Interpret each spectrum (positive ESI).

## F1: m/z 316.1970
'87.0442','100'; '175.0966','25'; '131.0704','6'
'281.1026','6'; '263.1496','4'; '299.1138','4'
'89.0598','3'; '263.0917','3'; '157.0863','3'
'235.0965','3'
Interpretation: Tentative composition C12H30NO8+. Elutes at 2.7 min.

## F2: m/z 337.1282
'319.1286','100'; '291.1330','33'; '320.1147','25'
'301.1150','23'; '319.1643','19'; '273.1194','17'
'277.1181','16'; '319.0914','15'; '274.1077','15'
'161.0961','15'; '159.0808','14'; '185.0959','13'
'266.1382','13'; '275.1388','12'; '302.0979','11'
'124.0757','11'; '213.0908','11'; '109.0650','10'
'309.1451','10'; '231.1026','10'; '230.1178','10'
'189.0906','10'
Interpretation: Neutral losses: C6H8O6 to 161.0961. Tentative composition C17H21O7+. Possibly formed in the source. Elutes at 2.8 min.

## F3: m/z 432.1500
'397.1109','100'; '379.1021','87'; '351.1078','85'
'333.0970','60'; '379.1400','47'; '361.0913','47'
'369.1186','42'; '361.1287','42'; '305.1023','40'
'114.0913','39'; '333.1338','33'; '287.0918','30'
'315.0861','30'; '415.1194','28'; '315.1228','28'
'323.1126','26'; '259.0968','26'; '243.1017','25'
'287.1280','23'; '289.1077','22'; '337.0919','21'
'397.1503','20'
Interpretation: Peaks explained: 379.1021 C18H19O9+, 351.1078 C17H19O8+. The ion is C18H26NO11+. Elutes at 2.8 min.

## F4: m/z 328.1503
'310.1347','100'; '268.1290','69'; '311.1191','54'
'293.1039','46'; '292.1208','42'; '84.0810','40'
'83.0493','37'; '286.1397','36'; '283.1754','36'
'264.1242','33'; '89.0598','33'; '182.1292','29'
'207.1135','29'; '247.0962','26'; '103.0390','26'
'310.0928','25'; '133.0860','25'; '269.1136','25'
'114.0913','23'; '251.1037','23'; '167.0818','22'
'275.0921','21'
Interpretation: Neutral losses: C2H2O to 286.1397, C2H4O2 to 268.1290. By mass alone: 89.0598 C4H9O2+, 84.0810 C5H10N+, 83.0493 C5H7O+. Often a marker: 89.0598 (polyethylene glycol unit), 84.0810 (lysine or pipecolate immonium); isomers are possible. Elutes at 2.7 min.

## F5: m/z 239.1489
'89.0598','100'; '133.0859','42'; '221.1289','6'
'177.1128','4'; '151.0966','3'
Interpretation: [M+H]+ of C10H22O6, probably pentaethylene glycol, OCCOCCOCCOCCOCCO. Elutes at 2.4 min.
Ranked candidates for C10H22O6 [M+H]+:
pentaethylene glycol, OCCOCCOCCOCCOCCO: 0.89
other: 0.11

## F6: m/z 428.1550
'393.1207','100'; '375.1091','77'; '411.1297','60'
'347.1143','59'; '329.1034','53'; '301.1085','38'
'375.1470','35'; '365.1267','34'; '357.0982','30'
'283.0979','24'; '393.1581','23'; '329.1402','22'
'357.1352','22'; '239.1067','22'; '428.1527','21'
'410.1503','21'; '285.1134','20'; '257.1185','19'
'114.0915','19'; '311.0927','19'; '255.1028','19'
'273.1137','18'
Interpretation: Neutral losses: NH3 to 411.1297. Likely formula C19H22O10 ([M+NH4]+, ion C19H26NO10+). Elutes at 2.8 min.

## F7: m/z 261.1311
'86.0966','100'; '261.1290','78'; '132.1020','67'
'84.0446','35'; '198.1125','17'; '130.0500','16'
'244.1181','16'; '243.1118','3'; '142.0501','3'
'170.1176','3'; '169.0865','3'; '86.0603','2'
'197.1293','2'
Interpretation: By mass alone: 132.1020 C6H14NO2+, 86.0966 C5H12N+, 84.0446 C4H6NO+. Often a marker: 86.0966 (leucine or isoleucine immonium), 84.0446 (glutamate or glutamine fragment); isomers are possible. Elutes at 2.6 min.

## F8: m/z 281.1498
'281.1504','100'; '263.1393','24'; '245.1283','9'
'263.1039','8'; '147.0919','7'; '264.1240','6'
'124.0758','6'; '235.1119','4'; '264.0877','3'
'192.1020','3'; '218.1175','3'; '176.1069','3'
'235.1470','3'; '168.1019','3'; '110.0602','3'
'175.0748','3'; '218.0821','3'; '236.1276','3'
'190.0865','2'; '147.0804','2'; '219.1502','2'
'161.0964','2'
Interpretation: Neutral losses: NH3 to 264.1240, H2O to 263.1393, 2 H2O to 245.1283, CH3NO to 236.1276. Tentative composition C14H21N2O4+. Elutes at 2.6 min.

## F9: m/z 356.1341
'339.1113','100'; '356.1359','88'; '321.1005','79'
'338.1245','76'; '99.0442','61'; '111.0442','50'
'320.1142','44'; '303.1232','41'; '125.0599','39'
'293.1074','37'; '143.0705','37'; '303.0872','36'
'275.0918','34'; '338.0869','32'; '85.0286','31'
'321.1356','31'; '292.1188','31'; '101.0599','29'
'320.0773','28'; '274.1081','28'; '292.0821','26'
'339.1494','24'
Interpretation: Neutral losses: H2O to 338.1245, 2 H2O to 320.1142, CH2O2 + H2O to 292.1188. Fragment formulas: 338.1245 C16H20NO7+, 320.1142 C16H18NO6+, 143.0705 C7H11O3+, 125.0599 C7H9O2+, 111.0442 C6H7O2+, 99.0442 C5H7O2+. Tentative composition C16H22NO8+. Elutes at 2.4 min.

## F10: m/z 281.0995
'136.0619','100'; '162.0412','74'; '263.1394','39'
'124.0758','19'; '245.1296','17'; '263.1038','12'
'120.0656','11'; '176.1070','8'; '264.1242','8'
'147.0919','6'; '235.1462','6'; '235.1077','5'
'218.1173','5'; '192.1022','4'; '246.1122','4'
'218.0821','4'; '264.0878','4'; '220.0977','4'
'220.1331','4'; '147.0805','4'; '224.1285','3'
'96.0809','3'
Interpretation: Tentative composition C12H18NaO6+. Another ion of the same compound would help confirm this. Some main peaks are unassigned, so the spectrum may be mixed. Elutes at 2.5 min.

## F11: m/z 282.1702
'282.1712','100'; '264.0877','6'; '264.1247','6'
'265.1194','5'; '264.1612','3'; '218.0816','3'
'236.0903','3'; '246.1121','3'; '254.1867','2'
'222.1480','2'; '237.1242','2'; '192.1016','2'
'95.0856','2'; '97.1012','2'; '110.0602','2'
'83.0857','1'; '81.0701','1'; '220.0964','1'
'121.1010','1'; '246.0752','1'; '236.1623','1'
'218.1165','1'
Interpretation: Neutral losses: C2H4O2 to 222.1480. Fragment formulas: 222.1480 C13H20NO2+, 192.1016 C11H14NO2+, 95.0856 C7H11+. Likely formula C15H23NO4 ([M+H]+, ion C15H24NO4+). Elutes at 2.3 min.

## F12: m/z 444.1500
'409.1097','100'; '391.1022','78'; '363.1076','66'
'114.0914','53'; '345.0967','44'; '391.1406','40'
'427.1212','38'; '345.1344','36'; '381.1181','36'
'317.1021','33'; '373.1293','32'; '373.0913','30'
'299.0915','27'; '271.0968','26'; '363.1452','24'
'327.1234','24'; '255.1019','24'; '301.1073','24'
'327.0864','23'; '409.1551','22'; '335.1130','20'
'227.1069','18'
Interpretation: Fragments: 391.1022 C19H19O9+, 363.1076 C18H19O8+. The ion is C19H26NO11+. Elutes at 2.8 min.

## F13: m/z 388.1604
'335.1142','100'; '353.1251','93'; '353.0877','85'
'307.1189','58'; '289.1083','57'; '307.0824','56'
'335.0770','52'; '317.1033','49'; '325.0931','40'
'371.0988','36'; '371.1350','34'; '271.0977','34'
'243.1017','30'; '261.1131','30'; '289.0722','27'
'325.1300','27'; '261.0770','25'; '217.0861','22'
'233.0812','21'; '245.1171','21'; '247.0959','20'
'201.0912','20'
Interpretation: Neutral losses: NH3 to 371.1350. Likely formula C17H22O9 ([M+NH4]+, ion C17H26NO9+). Elutes at 2.5 min.

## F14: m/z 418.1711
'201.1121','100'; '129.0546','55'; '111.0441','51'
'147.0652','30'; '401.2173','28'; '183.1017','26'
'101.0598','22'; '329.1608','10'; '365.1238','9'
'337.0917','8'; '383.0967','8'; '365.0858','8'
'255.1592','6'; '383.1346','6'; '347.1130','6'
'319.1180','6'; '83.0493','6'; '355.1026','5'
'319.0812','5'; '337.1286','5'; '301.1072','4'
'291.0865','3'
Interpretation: Likely formula C18H24O10 ([M+NH4]+, ion C18H28NO10+). A better scan would help confirm this. Elutes at 2.6 min.

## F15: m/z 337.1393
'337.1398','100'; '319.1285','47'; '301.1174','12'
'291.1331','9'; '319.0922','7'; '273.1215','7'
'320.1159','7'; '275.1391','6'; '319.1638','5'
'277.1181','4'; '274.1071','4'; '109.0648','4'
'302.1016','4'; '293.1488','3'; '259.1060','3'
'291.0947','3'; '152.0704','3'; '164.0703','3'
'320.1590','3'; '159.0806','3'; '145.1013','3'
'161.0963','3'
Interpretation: Neutral losses: H2O to 319.1285, 2 H2O to 301.1174, CH2O2 to 291.1331. Likely formula C16H20N2O6 ([M+H]+, ion C16H21N2O6+). Elutes at 2.4 min.

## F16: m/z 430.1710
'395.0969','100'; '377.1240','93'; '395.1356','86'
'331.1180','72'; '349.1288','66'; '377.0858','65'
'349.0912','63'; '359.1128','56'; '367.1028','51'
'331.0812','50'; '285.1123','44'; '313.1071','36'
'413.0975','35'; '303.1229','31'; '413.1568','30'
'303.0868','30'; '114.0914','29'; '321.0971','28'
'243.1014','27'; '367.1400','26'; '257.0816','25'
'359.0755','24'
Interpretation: Peaks explained: 377.1240 C19H21O8+, 349.1288 C18H21O7+, 349.0912 C17H17O8+, 331.1180 C18H19O6+. The ion is C19H28NO10+. Elutes at 2.7 min.

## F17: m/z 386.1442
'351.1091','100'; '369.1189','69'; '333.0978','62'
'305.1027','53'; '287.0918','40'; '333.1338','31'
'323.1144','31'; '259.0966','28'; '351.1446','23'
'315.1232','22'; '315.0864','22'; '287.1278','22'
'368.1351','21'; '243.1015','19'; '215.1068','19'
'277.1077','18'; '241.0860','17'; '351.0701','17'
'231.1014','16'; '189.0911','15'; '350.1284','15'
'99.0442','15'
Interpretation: Neutral losses: NH3 to 369.1189. Peaks explained: 369.1189 C17H21O9+, 333.0978 C17H17O7+, 305.1027 C16H17O6+. The ion is C17H24NO9+. Elutes at 2.4 min.

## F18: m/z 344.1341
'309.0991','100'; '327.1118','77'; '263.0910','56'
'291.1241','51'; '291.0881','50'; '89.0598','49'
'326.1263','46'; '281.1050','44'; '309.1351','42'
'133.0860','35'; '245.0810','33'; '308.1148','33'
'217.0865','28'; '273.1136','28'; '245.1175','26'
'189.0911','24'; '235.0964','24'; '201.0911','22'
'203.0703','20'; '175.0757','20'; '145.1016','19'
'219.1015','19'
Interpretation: The ion is C15H22NO8+. A better scan would help confirm this. Elutes at 2.3 min.

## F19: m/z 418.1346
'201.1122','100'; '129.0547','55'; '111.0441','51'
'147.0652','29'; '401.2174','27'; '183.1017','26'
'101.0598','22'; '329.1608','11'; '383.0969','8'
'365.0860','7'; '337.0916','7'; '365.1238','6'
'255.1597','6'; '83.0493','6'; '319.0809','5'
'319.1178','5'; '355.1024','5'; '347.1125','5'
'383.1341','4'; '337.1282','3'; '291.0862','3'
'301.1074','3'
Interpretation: Tentative composition C17H24NO11+. Elutes at 2.4 min.

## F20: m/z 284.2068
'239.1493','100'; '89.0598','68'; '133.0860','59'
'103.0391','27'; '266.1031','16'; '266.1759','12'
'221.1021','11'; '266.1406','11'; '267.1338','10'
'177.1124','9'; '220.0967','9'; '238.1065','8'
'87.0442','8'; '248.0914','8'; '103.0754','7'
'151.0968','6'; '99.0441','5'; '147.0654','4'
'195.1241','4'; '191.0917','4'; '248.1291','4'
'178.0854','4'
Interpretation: Neutral losses: C2H7N to 239.1493. Likely formula C12H26O6 ([M+NH4]+, ion C12H30NO6+). Elutes at 2.5 min.

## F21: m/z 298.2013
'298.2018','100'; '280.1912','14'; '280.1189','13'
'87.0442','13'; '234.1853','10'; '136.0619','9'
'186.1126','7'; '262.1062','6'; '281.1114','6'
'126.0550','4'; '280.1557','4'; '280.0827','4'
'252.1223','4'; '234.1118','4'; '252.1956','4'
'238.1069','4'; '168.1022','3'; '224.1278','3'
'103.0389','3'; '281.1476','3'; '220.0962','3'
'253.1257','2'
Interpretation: Neutral losses: H2O to 280.1912, CH2O2 to 252.1956, CH2O2 + H2O to 234.1853. Tentative composition C16H28NO4+. A better scan would help confirm this. Elutes at 2.6 min.

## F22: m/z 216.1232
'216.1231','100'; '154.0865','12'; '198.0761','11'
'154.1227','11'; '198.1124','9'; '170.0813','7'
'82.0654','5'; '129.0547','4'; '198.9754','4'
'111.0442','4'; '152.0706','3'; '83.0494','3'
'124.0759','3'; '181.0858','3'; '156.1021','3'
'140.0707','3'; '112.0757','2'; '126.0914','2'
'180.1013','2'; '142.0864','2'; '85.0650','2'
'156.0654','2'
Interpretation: Neutral losses: H2O to 198.1124, H2O + NH3 to 181.0858, C2H6O to 170.0813, C2H4O2 to 156.1021. Peaks explained: 198.1124 C10H16NO3+, 170.0813 C8H12NO3+, 154.1227 C9H16NO+, 154.0865 C8H12NO2+. Likely formula C10H17NO4 ([M+H]+, ion C10H18NO4+). Elutes at 2.3 min.

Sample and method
Source given for the study: environmental samples
Mass spectrometer: Q Exactive
Study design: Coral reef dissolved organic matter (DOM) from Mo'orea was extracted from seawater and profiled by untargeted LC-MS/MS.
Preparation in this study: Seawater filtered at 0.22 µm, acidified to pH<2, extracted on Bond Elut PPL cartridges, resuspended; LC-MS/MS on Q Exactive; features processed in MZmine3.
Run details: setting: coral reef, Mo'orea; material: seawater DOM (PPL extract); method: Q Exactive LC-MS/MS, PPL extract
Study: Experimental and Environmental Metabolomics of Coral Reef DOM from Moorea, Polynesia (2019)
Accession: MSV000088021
